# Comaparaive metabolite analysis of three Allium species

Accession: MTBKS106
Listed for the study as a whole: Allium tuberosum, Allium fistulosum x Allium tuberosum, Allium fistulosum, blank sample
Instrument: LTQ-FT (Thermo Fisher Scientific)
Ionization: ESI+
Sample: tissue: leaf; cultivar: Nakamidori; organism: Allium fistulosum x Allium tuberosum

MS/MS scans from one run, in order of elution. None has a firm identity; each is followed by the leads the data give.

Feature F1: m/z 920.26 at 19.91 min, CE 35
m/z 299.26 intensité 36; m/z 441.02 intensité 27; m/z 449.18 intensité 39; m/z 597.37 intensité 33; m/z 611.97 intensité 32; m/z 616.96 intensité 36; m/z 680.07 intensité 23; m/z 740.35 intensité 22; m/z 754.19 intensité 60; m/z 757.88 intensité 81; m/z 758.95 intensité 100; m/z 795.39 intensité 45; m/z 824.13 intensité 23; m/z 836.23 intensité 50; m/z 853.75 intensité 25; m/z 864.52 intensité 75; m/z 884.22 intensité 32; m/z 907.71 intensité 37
Best ion formula, uncertain: C42H47O23+. What was isolated is the M+1 isotope of that ion.

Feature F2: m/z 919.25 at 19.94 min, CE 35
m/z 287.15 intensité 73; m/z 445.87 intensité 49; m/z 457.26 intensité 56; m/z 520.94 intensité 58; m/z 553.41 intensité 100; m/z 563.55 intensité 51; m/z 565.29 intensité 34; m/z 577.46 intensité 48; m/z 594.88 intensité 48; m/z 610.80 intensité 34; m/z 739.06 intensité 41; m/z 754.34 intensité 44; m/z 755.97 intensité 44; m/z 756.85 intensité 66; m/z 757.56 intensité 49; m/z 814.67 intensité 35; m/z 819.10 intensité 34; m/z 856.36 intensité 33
Best ion formula, uncertain: C42H47O23+. This scan alone may not settle the call.

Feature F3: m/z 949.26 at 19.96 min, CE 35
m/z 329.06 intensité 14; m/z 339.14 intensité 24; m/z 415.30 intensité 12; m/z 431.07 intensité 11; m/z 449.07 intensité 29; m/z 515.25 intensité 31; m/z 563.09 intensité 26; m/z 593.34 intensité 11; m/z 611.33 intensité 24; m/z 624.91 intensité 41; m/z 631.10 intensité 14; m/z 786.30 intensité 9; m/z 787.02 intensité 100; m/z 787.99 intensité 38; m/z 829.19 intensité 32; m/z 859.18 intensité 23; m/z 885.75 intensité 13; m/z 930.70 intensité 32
Best ion formula, uncertain: C43H49O24+.
